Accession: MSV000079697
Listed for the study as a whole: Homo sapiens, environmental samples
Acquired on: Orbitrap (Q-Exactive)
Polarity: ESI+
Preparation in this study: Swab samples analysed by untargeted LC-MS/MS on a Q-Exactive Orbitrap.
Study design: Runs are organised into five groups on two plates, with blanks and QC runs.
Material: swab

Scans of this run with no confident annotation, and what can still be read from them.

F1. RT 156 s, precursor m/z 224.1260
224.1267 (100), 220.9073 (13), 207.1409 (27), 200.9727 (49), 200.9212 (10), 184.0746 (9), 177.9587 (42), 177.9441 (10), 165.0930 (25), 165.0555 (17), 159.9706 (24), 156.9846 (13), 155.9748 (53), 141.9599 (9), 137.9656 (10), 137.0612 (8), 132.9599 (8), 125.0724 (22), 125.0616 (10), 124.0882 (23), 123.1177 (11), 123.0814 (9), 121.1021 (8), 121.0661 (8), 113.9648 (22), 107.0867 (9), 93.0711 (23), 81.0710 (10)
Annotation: Ion formula probably C10H19NNaO3+. This ion alone may not settle the call. Some main peaks are unassigned, so the spectrum may be mixed.

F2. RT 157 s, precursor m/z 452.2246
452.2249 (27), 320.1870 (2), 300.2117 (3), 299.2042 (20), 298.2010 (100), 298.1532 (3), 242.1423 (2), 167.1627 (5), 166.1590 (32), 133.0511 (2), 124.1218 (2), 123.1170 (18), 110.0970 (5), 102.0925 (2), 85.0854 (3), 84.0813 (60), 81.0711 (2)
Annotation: Ion formula probably C21H35NNaO8+.

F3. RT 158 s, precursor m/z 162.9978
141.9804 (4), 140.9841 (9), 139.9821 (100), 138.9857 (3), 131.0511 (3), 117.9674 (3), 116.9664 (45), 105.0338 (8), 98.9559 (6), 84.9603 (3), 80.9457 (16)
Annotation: Likely inorganic or metal-containing ion. Estimated probability 0.80.

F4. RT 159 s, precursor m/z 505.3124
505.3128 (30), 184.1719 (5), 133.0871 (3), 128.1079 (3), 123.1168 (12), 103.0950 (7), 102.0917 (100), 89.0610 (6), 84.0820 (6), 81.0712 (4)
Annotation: Fragments with one fitting formula: 123.1168 C9H15+, 102.0917 C5H12NO+. Tentative formulas, best first: C24H45N2O9+ (45% of fragment height).

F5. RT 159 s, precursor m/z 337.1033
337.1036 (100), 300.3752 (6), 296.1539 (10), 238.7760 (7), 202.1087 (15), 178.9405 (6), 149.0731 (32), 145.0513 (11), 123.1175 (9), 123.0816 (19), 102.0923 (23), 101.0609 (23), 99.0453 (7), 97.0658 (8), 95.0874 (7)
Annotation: Fragments with one fitting formula: 145.0513 C7H5N4+, 123.1175 C9H15+.

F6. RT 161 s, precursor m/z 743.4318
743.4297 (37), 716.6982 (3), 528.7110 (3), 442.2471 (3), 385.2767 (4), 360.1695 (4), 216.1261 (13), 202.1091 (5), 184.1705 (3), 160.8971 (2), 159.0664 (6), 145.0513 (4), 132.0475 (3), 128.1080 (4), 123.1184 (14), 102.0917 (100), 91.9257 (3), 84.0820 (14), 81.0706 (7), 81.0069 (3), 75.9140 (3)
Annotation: Fragments with one fitting formula: 102.0917 C5H12NO+, 81.0706 C6H9+.

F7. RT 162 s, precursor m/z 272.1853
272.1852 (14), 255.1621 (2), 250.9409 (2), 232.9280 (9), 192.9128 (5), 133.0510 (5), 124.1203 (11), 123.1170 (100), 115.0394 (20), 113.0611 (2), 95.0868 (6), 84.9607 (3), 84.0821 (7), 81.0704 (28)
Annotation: The ion is C14H26NO4+. Class: Carboxylic acids and derivatives. A better scan would help confirm this. Estimated probability 0.98.
Peak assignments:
- 272.1852: C14H26NO4+ precursor
- 123.1170: C9H15+
- 115.0394: C5H7O3+
- 81.0704: C6H9+

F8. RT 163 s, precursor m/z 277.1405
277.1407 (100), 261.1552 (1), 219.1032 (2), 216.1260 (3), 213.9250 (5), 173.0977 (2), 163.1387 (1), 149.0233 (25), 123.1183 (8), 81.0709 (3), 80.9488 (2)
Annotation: Ion formula probably C14H22NaO4+. This ion alone may not settle the call.

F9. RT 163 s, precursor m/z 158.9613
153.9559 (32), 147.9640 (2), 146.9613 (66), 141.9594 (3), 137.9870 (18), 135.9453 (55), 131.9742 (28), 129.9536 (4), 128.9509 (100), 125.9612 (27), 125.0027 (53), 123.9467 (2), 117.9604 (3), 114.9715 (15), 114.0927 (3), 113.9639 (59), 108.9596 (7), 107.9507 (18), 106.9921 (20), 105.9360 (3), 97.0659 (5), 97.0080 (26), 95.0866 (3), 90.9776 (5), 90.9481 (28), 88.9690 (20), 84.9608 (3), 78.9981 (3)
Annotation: Likely inorganic or metal-containing ion. Estimated probability 0.80.

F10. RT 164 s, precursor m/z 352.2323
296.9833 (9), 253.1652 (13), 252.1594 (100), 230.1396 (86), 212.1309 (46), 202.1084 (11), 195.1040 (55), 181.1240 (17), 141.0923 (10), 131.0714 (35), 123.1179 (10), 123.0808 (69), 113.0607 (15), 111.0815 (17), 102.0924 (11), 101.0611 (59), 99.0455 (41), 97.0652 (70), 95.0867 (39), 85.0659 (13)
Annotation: The ion is C16H34NO7+. A better scan would help confirm this. Estimated probability 0.96.
Peak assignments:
- 252.1594: C14H22NO3+
- 141.0923: C8H13O2+
- 131.0714: C6H11O3+
- 123.1179: C9H15+
- 123.0808: C8H11O+
- 113.0607: C6H9O2+
- 111.0815: C7H11O+
- 97.0652: C6H9O+
- 95.0867: C7H11+
- 85.0659: C5H9O+

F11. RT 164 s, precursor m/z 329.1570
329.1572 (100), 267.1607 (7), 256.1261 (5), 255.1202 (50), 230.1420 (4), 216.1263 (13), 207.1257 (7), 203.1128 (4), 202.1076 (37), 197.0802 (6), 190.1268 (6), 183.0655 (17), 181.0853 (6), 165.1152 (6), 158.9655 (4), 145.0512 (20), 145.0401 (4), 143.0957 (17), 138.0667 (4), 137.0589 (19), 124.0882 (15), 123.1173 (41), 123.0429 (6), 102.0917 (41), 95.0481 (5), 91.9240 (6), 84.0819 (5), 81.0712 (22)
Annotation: Ion formula probably C14H26NaO7+. A better scan would help confirm this.

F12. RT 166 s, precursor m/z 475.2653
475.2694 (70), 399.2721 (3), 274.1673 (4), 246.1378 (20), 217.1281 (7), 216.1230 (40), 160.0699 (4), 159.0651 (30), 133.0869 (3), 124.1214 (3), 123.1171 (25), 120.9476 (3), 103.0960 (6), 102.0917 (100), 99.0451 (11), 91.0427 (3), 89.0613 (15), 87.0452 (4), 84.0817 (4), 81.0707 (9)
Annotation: Fragments with one fitting formula: 123.1171 C9H15+, 102.0917 C5H12NO+, 81.0707 C6H9+.

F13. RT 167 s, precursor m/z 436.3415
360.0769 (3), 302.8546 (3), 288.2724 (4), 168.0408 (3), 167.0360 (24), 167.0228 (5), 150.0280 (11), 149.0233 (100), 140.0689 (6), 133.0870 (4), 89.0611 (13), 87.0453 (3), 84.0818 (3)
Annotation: The ion is C26H46NO4+. Class: Benzene and substituted derivatives. A better scan would help confirm this. Estimated probability 0.92.
Chance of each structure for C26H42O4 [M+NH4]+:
- Dinonyl phthalate, CCCCCCCCCOC(=O)c1ccccc1C(=O)OCCCCCCCCC: 0.23
- 2-octadecoxycarbonylbenzoic acid, CCCCCCCCCCCCCCCCCCOC(=O)c1ccccc1C(=O)O: 0.06
- 2-(16-methylheptadecan-7-yloxycarbonyl)benzoic acid, CCCCCCC(CCCCCCCCC(C)C)OC(=O)c1ccccc1C(=O)O: 0.05
- Octyl decyl phthalate, CCCCCCCCCCOC(=O)c1ccccc1C(=O)OCCCCCCCC: 0.04
- 2-(11-methylheptadecoxycarbonyl)benzoic acid, CCCCCCC(C)CCCCCCCCCCOC(=O)c1ccccc1C(=O)O: 0.03
- none of these: 0.59
Peak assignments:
- 149.0233: C8H5O3+

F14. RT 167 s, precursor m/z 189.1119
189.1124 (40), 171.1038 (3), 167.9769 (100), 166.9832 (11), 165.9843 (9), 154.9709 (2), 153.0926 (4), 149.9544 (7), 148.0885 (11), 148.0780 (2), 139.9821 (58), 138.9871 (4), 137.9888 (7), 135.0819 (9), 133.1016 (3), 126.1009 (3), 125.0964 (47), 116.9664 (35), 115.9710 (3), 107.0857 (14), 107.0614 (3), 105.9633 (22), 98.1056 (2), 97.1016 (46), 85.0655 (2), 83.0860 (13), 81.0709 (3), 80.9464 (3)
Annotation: Ion formula probably C9H17O4+. Some main peaks are unassigned, so the spectrum may be mixed.

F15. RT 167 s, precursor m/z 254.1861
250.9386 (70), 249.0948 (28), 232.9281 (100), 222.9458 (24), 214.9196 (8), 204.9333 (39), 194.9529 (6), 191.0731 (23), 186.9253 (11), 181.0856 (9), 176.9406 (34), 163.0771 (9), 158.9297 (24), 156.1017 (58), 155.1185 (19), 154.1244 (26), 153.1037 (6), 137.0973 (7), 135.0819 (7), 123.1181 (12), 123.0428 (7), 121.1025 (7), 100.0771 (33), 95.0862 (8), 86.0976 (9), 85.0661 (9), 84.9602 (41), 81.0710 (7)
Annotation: Fragments with one fitting formula: 155.1185 C8H15N2O+, 95.0862 C7H11+.

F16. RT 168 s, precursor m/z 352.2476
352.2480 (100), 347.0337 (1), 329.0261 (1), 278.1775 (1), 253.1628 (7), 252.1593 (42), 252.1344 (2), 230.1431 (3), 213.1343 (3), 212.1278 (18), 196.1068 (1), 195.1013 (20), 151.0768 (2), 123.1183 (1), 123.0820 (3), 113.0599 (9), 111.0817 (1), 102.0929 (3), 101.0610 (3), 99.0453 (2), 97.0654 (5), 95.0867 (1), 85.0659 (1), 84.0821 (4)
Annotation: Ion formula probably C20H34NO4+. Estimated probability 0.68.
Peak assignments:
- 352.2480: C20H34NO4+ precursor
- 252.1593: C14H22NO3+
- 212.1278: C11H18NO3+
- 195.1013: C11H15O3+
- 113.0599: C6H9O2+
- 99.0453: C5H7O2+
- 97.0654: C6H9O+

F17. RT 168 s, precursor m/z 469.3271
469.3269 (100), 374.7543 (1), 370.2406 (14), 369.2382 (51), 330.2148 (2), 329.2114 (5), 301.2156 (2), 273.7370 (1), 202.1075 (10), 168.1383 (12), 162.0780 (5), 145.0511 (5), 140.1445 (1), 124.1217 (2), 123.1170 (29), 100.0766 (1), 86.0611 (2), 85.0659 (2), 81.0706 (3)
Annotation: Fragments with one fitting formula: 162.0780 C7H8N5+, 145.0511 C7H5N4+, 123.1170 C9H15+, 81.0706 C6H9+.

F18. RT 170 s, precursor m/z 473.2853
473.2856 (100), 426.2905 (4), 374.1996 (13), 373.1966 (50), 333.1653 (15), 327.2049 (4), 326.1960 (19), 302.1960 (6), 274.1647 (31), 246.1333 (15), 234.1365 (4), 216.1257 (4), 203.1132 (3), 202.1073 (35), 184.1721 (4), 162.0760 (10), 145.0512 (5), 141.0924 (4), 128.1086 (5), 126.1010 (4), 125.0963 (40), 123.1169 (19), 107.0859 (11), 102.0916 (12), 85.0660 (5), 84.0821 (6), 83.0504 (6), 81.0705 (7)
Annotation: Fragments with one fitting formula: 145.0512 C7H5N4+, 125.0963 C8H13O+, 123.1169 C9H15+, 107.0859 C8H11+, 102.0916 C5H12NO+, 81.0705 C6H9+.

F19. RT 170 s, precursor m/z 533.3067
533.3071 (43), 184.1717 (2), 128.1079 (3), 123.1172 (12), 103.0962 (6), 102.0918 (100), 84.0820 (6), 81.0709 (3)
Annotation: Fragments with one fitting formula: 123.1172 C9H15+, 102.0918 C5H12NO+.
